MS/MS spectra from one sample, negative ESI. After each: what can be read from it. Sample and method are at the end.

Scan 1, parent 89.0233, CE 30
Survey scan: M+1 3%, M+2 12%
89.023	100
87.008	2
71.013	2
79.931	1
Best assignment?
Likely formula C3H6O3 ([M-H]-, ion C3H5O3-). Retention 14.9 min.

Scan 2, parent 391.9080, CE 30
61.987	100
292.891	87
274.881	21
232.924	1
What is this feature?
Likely inorganic or metal-containing ion. Estimated probability 0.80. Retention 14.9 min.

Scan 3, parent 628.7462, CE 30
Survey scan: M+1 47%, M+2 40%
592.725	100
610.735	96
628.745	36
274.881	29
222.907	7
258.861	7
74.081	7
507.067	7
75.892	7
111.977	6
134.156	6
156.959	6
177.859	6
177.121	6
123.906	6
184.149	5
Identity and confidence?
Likely inorganic or metal-containing ion. Estimated probability 0.80. Retention 14.9 min.

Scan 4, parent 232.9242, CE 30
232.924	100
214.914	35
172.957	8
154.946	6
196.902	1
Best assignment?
Likely inorganic or metal-containing ion. Estimated probability 0.80. Retention 14.9 min.

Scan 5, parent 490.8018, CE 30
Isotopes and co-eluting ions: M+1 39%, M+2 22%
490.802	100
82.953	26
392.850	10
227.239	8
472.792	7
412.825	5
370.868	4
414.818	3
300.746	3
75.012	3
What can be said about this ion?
Likely inorganic or metal-containing ion. Estimated probability 0.80. Retention 14.9 min.

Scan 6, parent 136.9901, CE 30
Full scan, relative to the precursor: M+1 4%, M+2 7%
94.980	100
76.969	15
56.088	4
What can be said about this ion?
Likely inorganic or metal-containing ion. This scan alone may not settle the call. Estimated probability 0.67. Retention 14.9 min.

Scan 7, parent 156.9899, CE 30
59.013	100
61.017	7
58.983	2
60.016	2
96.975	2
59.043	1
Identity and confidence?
Neutral losses: H3PO4 to 59.013. The spectrum may be mixed. Retention 14.9 min.

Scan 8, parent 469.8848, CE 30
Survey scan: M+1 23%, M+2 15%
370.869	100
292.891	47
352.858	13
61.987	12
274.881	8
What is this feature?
Likely inorganic or metal-containing ion. Estimated probability 0.80. Retention 14.9 min.

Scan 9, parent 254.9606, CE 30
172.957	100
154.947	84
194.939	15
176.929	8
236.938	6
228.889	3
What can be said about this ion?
Likely inorganic or metal-containing ion. Estimated probability 0.80. The spectrum may be mixed. Retention 14.9 min.

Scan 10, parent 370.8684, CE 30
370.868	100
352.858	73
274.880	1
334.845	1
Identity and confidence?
Likely inorganic or metal-containing ion. Estimated probability 0.80. Retention 14.9 min.

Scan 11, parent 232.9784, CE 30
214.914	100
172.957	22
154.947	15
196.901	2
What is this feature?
Likely inorganic or metal-containing ion. Estimated probability 0.80. The spectrum may be mixed. Retention 14.9 min.

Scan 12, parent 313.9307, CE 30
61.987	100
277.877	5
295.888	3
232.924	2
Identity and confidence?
Likely inorganic or metal-containing ion. Estimated probability 0.80. Retention 14.9 min.

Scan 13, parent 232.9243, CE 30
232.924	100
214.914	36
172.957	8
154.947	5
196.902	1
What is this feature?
Likely inorganic or metal-containing ion. Estimated probability 0.80. Retention 15.0 min.

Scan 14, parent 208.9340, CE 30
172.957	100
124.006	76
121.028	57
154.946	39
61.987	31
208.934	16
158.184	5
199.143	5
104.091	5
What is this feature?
Likely metal adduct ion. Estimated probability 0.69. Retention 15.0 min.

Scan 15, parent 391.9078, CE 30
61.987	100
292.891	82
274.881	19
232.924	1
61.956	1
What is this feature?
Likely inorganic or metal-containing ion. Estimated probability 0.80. Retention 15.0 min.

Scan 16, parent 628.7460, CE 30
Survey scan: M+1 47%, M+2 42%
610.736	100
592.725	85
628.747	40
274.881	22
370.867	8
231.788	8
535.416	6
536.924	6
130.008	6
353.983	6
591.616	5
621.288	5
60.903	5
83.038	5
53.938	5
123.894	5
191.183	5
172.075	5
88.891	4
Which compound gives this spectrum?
Likely inorganic or metal-containing ion. Estimated probability 0.80. Retention 15.0 min.

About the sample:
Organism or sample type: Mus musculus
MS platform: Thermo Q Exactive HF-X Orbitrap
Run details: material: Liver; genotype: hepatic Pptc7 knockout; method: HILIC negative mode; treatment: fasting 18 h; extract: acetonitrile/methanol/water 4/4/2; chromatography: HILIC; Merck ZIC-HILIC (2.1x100 mm, 3.5 μm)
Study: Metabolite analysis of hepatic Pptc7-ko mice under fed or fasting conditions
